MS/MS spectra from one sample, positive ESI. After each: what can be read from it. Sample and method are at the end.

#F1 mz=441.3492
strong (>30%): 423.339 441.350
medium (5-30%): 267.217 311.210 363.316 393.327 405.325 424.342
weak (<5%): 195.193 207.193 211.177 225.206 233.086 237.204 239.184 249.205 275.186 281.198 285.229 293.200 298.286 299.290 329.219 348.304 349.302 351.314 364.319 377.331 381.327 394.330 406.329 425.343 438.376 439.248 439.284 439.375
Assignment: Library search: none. Formula candidates: C28H45N2O2+ (score 0.90, explains 75%). If right, neutral C28H44N2O2, [M+H]+. If C28H45N2O2+: fragment formulas: 423.339 C28H43N2O+, 405.325 C28H41N2+, 393.327 C27H41N2+, 381.327 C26H41N2+, 311.210 C20H27N2O+. Precursor loses H2O to 423.339, 2 H2O to 405.325. Observed at 5.6 min.

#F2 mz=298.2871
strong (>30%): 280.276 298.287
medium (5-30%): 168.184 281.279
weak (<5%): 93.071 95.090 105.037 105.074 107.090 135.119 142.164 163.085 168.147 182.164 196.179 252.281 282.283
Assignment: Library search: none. Formula candidates: C17H36N3O+ (score 0.51, explains 34%). If right, neutral C17H35N3O, [M+H]+. Precursor loses H2O to 280.276. Observed at 5.7 min.

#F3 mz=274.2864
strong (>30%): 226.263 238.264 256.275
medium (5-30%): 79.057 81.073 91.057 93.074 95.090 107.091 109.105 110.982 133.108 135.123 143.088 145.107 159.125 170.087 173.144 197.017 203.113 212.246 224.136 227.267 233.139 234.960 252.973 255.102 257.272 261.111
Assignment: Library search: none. No formula scored well. Precursor loses H2O to 256.275, 2 H2O to 238.264. Observed at 5.7 min.

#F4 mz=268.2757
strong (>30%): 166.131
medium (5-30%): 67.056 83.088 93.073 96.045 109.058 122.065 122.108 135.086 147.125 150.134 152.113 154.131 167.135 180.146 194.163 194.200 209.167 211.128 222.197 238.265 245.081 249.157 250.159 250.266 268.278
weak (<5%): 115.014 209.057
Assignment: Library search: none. No formula scored well. Precursor loses H2O to 250.266. By mass alone: 67.056 C5H7+. Observed at 5.9 min.

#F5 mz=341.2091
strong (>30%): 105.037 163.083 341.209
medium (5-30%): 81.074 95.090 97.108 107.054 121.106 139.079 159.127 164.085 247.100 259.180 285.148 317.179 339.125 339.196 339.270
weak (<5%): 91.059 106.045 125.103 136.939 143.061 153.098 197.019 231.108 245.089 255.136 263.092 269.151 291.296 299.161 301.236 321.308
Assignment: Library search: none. No formula scored well. Precursor loses C3H6 to 299.161, C4H8 to 285.148. Observed at 5.9 min.

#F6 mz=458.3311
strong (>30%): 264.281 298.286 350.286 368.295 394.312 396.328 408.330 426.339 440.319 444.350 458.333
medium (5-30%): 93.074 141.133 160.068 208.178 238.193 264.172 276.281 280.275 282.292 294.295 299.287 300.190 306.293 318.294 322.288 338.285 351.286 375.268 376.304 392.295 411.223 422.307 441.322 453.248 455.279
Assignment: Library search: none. Formula candidates: C28H44NO4+ (score 0.43, explains 87%). Precursor loses H2O to 440.319, 2 H2O to 422.307, CH2O2 + H2O to 394.312. Observed at 5.9 min.

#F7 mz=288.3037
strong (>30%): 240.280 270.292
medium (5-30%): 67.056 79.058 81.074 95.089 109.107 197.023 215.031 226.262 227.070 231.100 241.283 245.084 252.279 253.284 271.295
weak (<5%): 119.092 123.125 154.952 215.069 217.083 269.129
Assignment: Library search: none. No formula scored well. Precursor loses H2O to 270.292. By mass alone: 67.056 C5H7+. Observed at 5.9 min.

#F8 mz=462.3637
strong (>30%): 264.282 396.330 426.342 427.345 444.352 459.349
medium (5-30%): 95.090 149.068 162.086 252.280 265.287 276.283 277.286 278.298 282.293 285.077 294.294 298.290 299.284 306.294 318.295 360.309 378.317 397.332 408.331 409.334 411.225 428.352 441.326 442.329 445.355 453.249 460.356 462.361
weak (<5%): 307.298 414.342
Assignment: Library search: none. Formula candidates: C28H48NO4+ (score 0.38, explains 86%). Precursor loses H2O to 444.352, 2 H2O to 426.342, 3 H2O to 408.331. Observed at 5.9 min.

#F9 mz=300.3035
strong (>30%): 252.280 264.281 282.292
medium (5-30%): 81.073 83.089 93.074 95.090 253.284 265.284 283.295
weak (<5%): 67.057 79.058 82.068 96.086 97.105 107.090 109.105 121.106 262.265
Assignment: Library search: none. No formula scored well. Precursor loses H2O to 282.292, 2 H2O to 264.281. Observed at 6.1 min.

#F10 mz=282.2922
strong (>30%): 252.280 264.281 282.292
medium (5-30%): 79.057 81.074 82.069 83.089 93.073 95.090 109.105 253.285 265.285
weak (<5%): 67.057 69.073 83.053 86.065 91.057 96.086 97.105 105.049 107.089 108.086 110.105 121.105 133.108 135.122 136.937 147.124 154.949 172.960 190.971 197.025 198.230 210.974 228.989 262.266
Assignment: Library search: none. No formula scored well. Precursor loses H2O to 264.281, CH2O to 252.280. Observed at 6.1 min.

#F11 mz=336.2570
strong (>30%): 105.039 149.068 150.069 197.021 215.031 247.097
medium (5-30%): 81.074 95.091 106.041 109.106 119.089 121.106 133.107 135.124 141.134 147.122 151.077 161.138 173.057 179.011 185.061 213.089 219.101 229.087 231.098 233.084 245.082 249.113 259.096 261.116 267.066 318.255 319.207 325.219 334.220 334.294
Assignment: Ion formula probably C20H34NO3+. This scan alone may not settle the call. Some main peaks are unassigned, so the spectrum may be mixed. Observed at 6.2 min.

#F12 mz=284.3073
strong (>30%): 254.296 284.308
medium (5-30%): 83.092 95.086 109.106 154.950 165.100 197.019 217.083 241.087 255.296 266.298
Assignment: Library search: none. No formula scored well. Precursor loses H2O to 266.298, CH2O to 254.296. Observed at 6.3 min.

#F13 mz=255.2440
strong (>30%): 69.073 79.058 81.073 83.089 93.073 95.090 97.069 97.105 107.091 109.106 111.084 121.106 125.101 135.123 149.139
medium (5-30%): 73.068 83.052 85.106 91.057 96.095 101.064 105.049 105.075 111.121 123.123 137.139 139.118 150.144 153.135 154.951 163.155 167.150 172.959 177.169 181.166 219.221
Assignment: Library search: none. No formula scored well. Precursor loses 2 H2O to 219.221. Observed at 6.4 min.

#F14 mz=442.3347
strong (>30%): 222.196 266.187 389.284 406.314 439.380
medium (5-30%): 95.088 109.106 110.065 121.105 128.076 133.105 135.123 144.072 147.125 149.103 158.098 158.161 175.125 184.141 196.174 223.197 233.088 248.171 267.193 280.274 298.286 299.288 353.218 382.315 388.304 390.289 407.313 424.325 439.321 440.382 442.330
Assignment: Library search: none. No formula scored well. Precursor loses H2O to 424.325, 2 H2O to 406.314, 3 H2O to 388.304, C2H4O2 to 382.315. By mass alone: 147.125 C5H15N4O+. Observed at 6.5 min.

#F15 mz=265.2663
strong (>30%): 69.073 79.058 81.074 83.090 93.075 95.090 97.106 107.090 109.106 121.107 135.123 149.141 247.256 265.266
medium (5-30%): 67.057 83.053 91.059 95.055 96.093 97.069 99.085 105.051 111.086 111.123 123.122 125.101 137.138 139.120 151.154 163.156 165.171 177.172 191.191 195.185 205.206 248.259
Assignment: Ion formula probably C17H33N2+. Some main peaks are unassigned, so the spectrum may be mixed. Observed at 7.1 min.

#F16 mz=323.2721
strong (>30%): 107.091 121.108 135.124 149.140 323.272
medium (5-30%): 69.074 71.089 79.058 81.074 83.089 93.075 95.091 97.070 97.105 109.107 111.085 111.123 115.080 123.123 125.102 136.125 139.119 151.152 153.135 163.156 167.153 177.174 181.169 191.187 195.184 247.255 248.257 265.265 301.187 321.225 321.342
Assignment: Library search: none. No formula scored well. Observed at 7.1 min.

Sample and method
Source: Homo sapiens
Instrument: impact
Material: feces
Method: C18 reverse phase, positive ESI, Bruker Maxis Impact
Extract: methanol-water (1:1)
Clinical group: type 1 diabetes
Study: SEED Grants - - Fecal
